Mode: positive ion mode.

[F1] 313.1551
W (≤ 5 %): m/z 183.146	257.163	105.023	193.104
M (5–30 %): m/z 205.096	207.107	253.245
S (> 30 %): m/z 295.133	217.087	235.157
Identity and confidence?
Ion formula probably C18H21N2O3+. Eluted at 16.7 min.

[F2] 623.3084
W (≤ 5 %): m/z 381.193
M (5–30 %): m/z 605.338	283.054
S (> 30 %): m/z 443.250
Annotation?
Candidate ion formulas, none certain: C32H47O12+ (score 0.17, explains 66%). Eluted at 18.2 min.

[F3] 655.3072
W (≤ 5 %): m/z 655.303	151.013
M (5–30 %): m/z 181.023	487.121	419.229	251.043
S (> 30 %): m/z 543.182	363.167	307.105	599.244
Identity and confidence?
Neutral losses: C4H8 to 599.244. Candidate ion formulas, none certain: C31H47N2O13+ (score 0.12, explains 93%). Eluted at 19.4 min.

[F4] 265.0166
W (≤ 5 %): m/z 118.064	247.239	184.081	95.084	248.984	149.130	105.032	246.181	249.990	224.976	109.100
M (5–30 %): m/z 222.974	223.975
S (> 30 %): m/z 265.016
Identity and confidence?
Reads as inorganic or metal-containing ion. Estimated probability 0.80. Eluted at 17.2 min.

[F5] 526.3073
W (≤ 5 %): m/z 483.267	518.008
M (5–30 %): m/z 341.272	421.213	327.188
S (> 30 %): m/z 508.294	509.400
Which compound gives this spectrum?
Ion formula probably C33H40N3O3+. This scan alone may not settle the call. Estimated probability 0.74. Eluted at 19.8 min.
Assigned peaks: 341.272 C23H35NO+•; 508.294 C33H38N3O2+ loss of H2O

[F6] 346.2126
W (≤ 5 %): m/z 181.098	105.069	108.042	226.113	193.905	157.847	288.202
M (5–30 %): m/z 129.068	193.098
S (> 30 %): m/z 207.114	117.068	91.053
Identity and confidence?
Ion formula probably C19H28N3O3+. Eluted at 16.3 min.

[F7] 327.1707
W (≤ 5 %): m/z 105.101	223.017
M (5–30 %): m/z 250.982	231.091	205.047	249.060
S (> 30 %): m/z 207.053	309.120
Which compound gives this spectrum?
Ion formula probably C19H23N2O3+. This scan alone may not settle the call. Much of the strong signal is not assigned to this ion. Eluted at 17.3 min.

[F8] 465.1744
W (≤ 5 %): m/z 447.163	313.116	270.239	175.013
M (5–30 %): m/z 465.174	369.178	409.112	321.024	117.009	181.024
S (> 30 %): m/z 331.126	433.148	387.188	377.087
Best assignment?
Neutral losses: CH4O to 433.148, C4H8 to 409.112. Candidate ion formulas, none certain: C17H30N4O9P+ (score 0.12, explains 97%). Eluted at 16.9 min.

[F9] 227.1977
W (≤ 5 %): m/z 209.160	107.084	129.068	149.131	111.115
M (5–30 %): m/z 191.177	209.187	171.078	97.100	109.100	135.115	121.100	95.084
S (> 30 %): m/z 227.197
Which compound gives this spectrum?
Neutral losses: H2O to 209.187, 2 H2O to 191.177. Eluted at 16.6 min.

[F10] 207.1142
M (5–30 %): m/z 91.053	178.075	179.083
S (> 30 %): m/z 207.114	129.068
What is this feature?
Neutral losses: C6H6 to 129.068. Candidate ion formulas, none certain: C14H16Na+ (score 0.15, explains 80%). Eluted at 17.6 min.

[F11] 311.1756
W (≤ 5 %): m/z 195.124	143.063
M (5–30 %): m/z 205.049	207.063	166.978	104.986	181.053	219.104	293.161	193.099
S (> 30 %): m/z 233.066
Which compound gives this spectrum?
Ion formula probably C19H23N2O2+. This scan alone may not settle the call. Much of the strong signal is not assigned to this ion. Eluted at 18.2 min.

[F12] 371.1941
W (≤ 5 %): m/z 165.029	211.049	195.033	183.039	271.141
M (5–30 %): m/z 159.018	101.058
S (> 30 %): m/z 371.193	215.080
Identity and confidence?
Reads as metal adduct ion. Estimated probability 0.51. Eluted at 15.7 min.

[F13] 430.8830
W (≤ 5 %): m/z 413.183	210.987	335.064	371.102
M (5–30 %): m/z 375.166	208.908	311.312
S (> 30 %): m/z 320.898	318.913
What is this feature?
Reads as inorganic or metal-containing ion. This scan alone may not settle the call. Estimated probability 0.78. Eluted at 17.7 min.

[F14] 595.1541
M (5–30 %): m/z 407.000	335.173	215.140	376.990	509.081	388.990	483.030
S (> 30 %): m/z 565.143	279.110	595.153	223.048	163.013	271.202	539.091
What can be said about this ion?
Neutral losses: CH2O to 565.143, C4H8 to 539.091. Eluted at 15.0 min.

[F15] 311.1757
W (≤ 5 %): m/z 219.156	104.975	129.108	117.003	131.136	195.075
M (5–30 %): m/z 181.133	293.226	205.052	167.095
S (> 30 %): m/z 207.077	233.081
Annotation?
Ion formula probably C19H23N2O2+. This scan alone may not settle the call. Much of the strong signal is not assigned to this ion. Eluted at 16.6 min.

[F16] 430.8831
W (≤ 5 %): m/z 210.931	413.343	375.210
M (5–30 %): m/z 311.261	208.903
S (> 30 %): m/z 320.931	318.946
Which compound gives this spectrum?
Reads as inorganic or metal-containing ion. Estimated probability 0.80. Eluted at 20.6 min.

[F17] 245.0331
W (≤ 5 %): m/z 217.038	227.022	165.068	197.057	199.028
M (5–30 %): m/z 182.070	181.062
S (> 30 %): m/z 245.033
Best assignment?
Reads as calcium adduct ion (CaC8H13O6+). Estimated probability 0.72. Eluted at 14.5 min.

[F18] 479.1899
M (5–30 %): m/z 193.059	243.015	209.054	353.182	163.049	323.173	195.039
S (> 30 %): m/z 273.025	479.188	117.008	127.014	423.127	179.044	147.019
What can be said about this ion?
Reads as calcium adduct ion (CaC18H35N2O10+). Estimated probability 0.51. Eluted at 15.6 min.

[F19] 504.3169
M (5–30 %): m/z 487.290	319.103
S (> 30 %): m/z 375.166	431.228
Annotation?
Neutral losses: NH3 to 487.290. Candidate ion formulas, none certain: C25H46NO9+ (score 0.87, explains 83%); C26H50NO4S2+ (score 0.08, explains 83%). The first would be C25H42O9 as [M+NH4]+. Under C25H46NO9+: main product ions: 487.290 C25H43O9+, 431.228 C21H35O9+, 375.166 C17H27O9+, 319.103 C13H19O9+. Eluted at 13.9 min.

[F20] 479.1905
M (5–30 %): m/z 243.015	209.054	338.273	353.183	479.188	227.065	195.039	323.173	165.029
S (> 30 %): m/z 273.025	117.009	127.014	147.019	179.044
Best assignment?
Reads as calcium adduct ion (CaC18H35N2O10+). Estimated probability 0.51. Eluted at 16.7 min.

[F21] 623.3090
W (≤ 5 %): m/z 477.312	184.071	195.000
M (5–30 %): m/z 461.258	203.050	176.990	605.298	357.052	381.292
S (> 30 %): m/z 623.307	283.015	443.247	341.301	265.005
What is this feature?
Neutral losses: H2O to 605.298, C6H10O5 to 461.258, C6H12O6 to 443.247. Eluted at 19.9 min.

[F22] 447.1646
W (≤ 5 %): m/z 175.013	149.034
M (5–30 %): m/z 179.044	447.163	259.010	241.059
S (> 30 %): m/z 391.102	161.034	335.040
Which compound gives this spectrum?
Neutral losses: C4H8 to 391.102. Candidate ion formulas, none certain: C22H24N4NaO5+ (score 0.11, explains 100%). Eluted at 15.7 min.

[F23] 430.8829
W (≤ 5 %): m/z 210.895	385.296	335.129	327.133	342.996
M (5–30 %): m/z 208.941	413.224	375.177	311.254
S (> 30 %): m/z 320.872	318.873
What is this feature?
Reads as inorganic or metal-containing ion. This scan alone may not settle the call. Estimated probability 0.77. Eluted at 18.9 min.

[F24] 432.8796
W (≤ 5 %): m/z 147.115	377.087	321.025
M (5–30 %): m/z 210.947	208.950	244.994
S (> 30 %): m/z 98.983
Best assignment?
Reads as inorganic or metal-containing ion. Estimated probability 0.80. Eluted at 17.8 min.

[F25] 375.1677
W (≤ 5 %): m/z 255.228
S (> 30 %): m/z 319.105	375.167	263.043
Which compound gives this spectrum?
Neutral losses: C4H8 to 319.105. Candidate ion formulas, none certain: C16H28N2O6P+ (score 0.32, explains 76%). Eluted at 17.0 min.

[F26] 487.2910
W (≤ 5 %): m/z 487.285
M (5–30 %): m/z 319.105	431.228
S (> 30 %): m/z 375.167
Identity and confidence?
Neutral losses: C4H8 to 431.228. Candidate ion formulas, none certain: C26H39N4O5+ (score 0.12, explains 100%). Eluted at 17.9 min.

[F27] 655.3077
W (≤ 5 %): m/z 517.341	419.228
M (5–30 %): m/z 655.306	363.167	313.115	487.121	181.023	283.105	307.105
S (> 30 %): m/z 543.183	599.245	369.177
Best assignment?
Neutral losses: C4H8 to 599.245. Candidate ion formulas, none certain: C31H47N2O13+ (score 0.11, explains 100%). Eluted at 17.4 min.

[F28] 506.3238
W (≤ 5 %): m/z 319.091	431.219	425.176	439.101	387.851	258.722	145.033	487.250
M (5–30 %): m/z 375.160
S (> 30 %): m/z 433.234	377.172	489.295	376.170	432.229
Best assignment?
Neutral losses: NH3 to 489.295. Candidate ion formulas, none certain: C25H49NO7P+ (score 0.76, explains 54%). Under C25H49NO7P+: fragment formulas: 489.295 C25H46O7P+, 433.234 C21H38O7P+, 377.172 C17H30O7P+. Eluted at 14.4 min.

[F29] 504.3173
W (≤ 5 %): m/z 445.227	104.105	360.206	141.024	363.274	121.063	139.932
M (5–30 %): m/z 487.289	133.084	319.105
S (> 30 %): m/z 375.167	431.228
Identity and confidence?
Neutral losses: NH3 to 487.289. Eluted at 17.0 min.

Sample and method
Sample origin: Homo sapiens
MS platform: LTQ Orbitrap Velos
Run details: material: cultured lung cells, lipid extract; extract: MPLEx chloroform/methanol, organic phase (lipids); strain: Calu-3; method: lipidomics LC-MS/MS, positive mode, C18 column, LTQ Orbitrap Velos; time: 24 h; treatment: mock infection
Study: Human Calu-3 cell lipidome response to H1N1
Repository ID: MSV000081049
